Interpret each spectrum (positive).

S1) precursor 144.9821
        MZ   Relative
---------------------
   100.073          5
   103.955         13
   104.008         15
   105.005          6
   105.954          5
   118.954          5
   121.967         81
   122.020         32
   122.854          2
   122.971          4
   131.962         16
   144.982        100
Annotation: Reads as inorganic or metal-containing ion. RT 4.9 min.

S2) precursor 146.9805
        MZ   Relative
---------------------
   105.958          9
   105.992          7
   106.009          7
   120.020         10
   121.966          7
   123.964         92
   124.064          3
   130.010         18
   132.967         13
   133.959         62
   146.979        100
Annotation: Reads as inorganic or metal-containing ion. RT 4.9 min.

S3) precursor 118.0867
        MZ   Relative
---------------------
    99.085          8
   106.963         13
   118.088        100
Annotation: Ion formula probably C5H12NO2+. This scan alone may not settle the call. RT 5.0 min.

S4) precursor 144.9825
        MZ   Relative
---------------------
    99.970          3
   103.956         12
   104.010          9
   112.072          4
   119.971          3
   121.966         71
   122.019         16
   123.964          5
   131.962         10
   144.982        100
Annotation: Reads as inorganic or metal-containing ion. RT 5.0 min.

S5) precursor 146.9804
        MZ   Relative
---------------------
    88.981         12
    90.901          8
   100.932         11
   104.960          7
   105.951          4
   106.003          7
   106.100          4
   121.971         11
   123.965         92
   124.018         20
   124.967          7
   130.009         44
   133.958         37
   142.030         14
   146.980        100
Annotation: Reads as inorganic or metal-containing ion. RT 5.0 min.

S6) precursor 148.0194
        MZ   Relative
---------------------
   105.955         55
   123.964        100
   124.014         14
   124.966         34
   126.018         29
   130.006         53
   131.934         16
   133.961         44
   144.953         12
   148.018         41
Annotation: Reads as inorganic or metal-containing ion. RT 5.0 min.

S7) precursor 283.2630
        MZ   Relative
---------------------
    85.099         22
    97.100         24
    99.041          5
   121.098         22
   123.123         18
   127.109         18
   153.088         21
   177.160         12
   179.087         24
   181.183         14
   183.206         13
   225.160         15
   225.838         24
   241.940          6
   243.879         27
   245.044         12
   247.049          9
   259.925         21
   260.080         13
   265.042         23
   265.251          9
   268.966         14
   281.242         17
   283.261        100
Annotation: Likely formula C18H34O2 ([M+H]+, ion C18H35O2+). Some main peaks are unassigned, so the spectrum may be mixed. RT 5.0 min.

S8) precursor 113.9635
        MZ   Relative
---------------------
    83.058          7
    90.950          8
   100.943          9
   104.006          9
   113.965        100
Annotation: Reads as inorganic or metal-containing ion. This scan alone may not settle the call. RT 5.0 min.

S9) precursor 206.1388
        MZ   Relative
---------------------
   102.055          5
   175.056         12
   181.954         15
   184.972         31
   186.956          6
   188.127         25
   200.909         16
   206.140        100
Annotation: Likely formula C9H19NO4 ([M+H]+, ion C9H20NO4+). RT 5.0 min.

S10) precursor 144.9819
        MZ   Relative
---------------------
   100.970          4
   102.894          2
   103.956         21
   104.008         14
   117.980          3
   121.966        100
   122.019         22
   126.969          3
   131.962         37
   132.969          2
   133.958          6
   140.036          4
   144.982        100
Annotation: Probably not a sample metabolite as such: iron adduct ion, FeC3H7NO2+. This scan alone may not settle the call. RT 5.0 min.

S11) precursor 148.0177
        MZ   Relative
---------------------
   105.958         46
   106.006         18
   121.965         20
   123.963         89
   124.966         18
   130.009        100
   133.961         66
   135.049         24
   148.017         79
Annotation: Reads as inorganic or metal-containing ion. RT 5.0 min.

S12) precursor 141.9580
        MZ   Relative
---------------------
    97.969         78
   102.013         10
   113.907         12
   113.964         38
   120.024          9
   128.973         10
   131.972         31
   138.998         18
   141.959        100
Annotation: Reads as inorganic or metal-containing ion. RT 5.1 min.

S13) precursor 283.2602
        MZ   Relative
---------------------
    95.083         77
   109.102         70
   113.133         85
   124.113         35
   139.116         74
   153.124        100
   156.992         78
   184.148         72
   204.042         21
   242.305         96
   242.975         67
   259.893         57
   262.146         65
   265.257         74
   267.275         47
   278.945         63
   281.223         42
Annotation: No formula scored well. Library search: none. RT 5.1 min.

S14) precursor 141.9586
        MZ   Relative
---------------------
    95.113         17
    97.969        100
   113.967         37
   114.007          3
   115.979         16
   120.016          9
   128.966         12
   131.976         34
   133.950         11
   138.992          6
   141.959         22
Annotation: Reads as inorganic or metal-containing ion. RT 5.1 min.

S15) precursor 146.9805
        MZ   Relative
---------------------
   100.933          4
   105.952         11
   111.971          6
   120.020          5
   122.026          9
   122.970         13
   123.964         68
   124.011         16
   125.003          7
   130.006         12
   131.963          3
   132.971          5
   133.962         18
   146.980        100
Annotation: Reads as inorganic or metal-containing ion. This scan alone may not settle the call. RT 5.1 min.

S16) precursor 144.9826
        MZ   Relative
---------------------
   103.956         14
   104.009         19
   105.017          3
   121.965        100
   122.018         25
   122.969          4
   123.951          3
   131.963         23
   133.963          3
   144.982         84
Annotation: Probably not a sample metabolite as such: chromium adduct ion, CrC2H7NO3+. RT 5.1 min.

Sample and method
Mass spectrometer: maXis
Method: C18 reverse phase, ESI positive, maXis
Run type: blank
Title: Children Saliva
Keywords: Saliva Childhood Caries Health
